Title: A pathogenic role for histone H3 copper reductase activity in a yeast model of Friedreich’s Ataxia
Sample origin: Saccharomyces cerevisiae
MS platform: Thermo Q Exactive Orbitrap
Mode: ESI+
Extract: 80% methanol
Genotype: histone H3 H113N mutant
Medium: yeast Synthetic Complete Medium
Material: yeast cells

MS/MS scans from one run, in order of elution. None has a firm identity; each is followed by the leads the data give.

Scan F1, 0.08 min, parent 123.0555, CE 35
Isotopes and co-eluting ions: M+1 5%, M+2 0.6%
mz:80.0500, rel_int:6, label:C5H6N+
mz:95.0611, rel_int:1, label:C5H7N2+
mz:96.0449, rel_int:2, label:C5H6NO+
mz:100.0248, rel_int:3
mz:106.0291, rel_int:1, label:C6H4NO+
mz:118.0351, rel_int:4
mz:123.0554, rel_int:100, label:C6H7N2O+ precursor
Interpretation: Tentatively Nicotinamide, NC(=O)c1cccnc1 or a related isomer (C6H6N2O, [M+H]+). Class: Pyridines and derivatives. (p = 0.62).
Possible structures for C6H6N2O [M+H]+ (probability): Nicotinamide, NC(=O)c1cccnc1, p=0.45 | Isonicotinamide, NC(=O)c1ccncc1, p=0.04 | not listed, p=0.51

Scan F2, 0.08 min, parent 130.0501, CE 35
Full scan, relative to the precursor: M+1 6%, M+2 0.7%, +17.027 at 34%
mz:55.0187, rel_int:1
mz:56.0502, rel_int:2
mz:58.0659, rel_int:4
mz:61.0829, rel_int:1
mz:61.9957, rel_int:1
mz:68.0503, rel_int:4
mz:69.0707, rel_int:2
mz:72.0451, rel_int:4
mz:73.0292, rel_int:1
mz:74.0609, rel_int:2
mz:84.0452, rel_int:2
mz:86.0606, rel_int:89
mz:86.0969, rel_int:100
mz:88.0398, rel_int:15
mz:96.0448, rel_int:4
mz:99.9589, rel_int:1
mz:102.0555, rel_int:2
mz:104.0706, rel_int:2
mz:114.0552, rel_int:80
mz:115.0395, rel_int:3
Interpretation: Ion formula probably C5H8NO3+.

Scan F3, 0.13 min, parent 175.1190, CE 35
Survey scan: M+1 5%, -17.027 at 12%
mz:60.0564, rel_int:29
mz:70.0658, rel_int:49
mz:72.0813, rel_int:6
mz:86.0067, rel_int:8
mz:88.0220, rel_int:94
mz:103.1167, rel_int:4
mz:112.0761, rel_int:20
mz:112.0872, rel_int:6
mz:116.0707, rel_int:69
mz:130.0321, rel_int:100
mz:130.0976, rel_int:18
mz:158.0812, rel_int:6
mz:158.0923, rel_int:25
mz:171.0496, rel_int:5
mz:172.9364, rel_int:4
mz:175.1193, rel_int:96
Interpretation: Ion formula C6H15N4O2+; adduct and structure open.

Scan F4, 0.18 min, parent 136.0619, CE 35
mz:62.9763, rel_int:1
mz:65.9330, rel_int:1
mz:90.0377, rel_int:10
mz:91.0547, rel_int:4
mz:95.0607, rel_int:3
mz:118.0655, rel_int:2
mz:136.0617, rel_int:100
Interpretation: Ion formula probably C5H6N5+. The spectrum may be mixed.

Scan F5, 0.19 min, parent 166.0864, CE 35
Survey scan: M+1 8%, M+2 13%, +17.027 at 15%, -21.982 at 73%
mz:55.9428, rel_int:2
mz:103.0547, rel_int:5, label:C8H7+
mz:118.0865, rel_int:5
mz:120.0324, rel_int:3
mz:120.0809, rel_int:100, label:C8H10N+
mz:120.1155, rel_int:2
mz:124.0870, rel_int:3
mz:166.0864, rel_int:6, label:C9H12NO2+ precursor
Interpretation: [M+H]+ of C9H11NO2; probably Phenylalanine, NC(Cc1ccccc1)C(=O)O or a near isomer. Class: Carboxylic acids and derivatives. (p = 0.73).
Possible structures for C9H11NO2 [M+H]+ (probability): Phenylalanine, NC(Cc1ccccc1)C(=O)O, p=0.46 | not listed, p=0.54

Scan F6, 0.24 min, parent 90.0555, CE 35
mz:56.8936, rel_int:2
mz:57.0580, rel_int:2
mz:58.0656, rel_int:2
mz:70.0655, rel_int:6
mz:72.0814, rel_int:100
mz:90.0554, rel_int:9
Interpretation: Ion formula probably C3H8NO2+. Much of the strong signal is not assigned to this ion.

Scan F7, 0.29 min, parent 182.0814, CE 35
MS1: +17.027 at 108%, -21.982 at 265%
mz:70.0017, rel_int:13
mz:109.0766, rel_int:18
mz:119.0499, rel_int:27, label:C8H7O+
mz:123.0447, rel_int:20, label:C7H7O2+
mz:136.0756, rel_int:100, label:C8H10NO+
mz:147.0449, rel_int:22, label:C9H7O2+
mz:165.0545, rel_int:30, label:C9H9O3+
Interpretation: [M+H]+ of C9H11NO3; probably Tyrosine, NC(Cc1ccc(O)cc1)C(=O)O or a near isomer. Class: Carboxylic acids and derivatives. (p = 0.71).
Possible structures for C9H11NO3 [M+H]+ (probability): Tyrosine, NC(Cc1ccc(O)cc1)C(=O)O, p=0.45 | not listed, p=0.55

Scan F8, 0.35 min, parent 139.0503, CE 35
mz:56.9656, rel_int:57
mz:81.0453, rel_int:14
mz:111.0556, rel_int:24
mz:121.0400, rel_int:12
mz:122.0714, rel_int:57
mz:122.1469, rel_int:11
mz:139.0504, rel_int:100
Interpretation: Likely formula C6H6N2O2 ([M+H]+, ion C6H7N2O2+). The spectrum may be mixed.

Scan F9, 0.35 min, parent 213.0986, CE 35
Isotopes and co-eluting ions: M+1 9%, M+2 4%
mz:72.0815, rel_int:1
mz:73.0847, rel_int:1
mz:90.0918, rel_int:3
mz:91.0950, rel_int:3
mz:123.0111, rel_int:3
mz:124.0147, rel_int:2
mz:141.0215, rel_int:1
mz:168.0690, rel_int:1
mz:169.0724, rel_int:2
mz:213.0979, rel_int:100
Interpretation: Ion formula C7H18NO4S+; adduct and structure open. Class: Organic sulfonic acids and derivatives. The selected precursor is its M+1 isotope peak. (p = 0.98)

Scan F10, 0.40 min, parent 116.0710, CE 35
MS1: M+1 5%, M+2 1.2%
mz:70.0658, rel_int:100, label:C4H8N+
mz:98.0604, rel_int:1
mz:116.0708, rel_int:55, label:C5H10NO2+ precursor
Interpretation: [M+H]+ of C5H9NO2; probably Proline, O=C(O)C1CCCN1 or a near isomer. Class: Carboxylic acids and derivatives. (p = 0.84).
Possible structures for C5H9NO2 [M+H]+ (probability): Proline, O=C(O)C1CCCN1, p=0.49 | not listed, p=0.51

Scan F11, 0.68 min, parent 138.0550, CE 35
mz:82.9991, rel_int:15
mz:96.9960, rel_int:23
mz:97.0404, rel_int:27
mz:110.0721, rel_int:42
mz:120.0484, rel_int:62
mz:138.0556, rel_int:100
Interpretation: Ion formula C7H8NO2+; adduct and structure open. The spectrum may be mixed.

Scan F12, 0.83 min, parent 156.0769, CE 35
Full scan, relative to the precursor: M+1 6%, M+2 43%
mz:83.0608, rel_int:2
mz:93.0451, rel_int:2
mz:95.0608, rel_int:6, label:C5H7N2+
mz:110.0434, rel_int:1
mz:110.0715, rel_int:100, label:C5H8N3+
mz:110.1039, rel_int:1
mz:156.0766, rel_int:28, label:C6H10N3O2+ precursor
Interpretation: [M+H]+ of C6H9N3O2; probably histidine, NC(Cc1c[nH]cn1)C(=O)O or a near isomer. Class: Carboxylic acids and derivatives. (p = 0.78).
Possible structures for C6H9N3O2 [M+H]+ (probability): histidine, NC(Cc1c[nH]cn1)C(=O)O, p=0.45 | not listed, p=0.55

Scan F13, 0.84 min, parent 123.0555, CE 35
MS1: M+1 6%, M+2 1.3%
mz:80.0500, rel_int:7, label:C5H6N+
mz:95.0609, rel_int:1, label:C5H7N2+
mz:96.0449, rel_int:3, label:C5H6NO+
mz:100.0247, rel_int:3
mz:106.0288, rel_int:1, label:C6H4NO+
mz:118.0350, rel_int:4
mz:123.0554, rel_int:100, label:C6H7N2O+ precursor
Interpretation: Tentatively Nicotinamide, NC(=O)c1cccnc1 or a related isomer (C6H6N2O, [M+H]+). Class: Pyridines and derivatives. (p = 0.62).
Possible structures for C6H6N2O [M+H]+ (probability): Nicotinamide, NC(=O)c1cccnc1, p=0.45 | Isonicotinamide, NC(=O)c1ccncc1, p=0.04 | not listed, p=0.51

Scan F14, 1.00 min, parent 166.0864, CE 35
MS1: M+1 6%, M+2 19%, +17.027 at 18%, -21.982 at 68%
mz:61.0504, rel_int:2
mz:103.0548, rel_int:3
mz:107.0497, rel_int:2
mz:118.0868, rel_int:5
mz:120.0327, rel_int:3
mz:120.0810, rel_int:100, label:C8H10N+
mz:124.0871, rel_int:4
mz:131.0494, rel_int:3
mz:148.0765, rel_int:3
mz:149.0238, rel_int:2
mz:166.0863, rel_int:6, label:C9H12NO2+ precursor
Interpretation: [M+H]+ of C9H11NO2; probably Phenylalanine, NC(Cc1ccccc1)C(=O)O or a near isomer. Class: Carboxylic acids and derivatives. (p = 0.73).
Possible structures for C9H11NO2 [M+H]+ (probability): Phenylalanine, NC(Cc1ccccc1)C(=O)O, p=0.46 | not listed, p=0.54

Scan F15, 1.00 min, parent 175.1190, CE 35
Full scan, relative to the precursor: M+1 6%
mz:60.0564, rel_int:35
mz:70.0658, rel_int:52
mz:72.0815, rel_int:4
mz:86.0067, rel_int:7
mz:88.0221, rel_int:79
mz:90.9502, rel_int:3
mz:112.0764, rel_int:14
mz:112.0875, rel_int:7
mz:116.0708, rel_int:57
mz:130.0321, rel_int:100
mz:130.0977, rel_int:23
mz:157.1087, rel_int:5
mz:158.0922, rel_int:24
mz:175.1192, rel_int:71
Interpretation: Ion formula C6H15N4O2+; adduct and structure open.
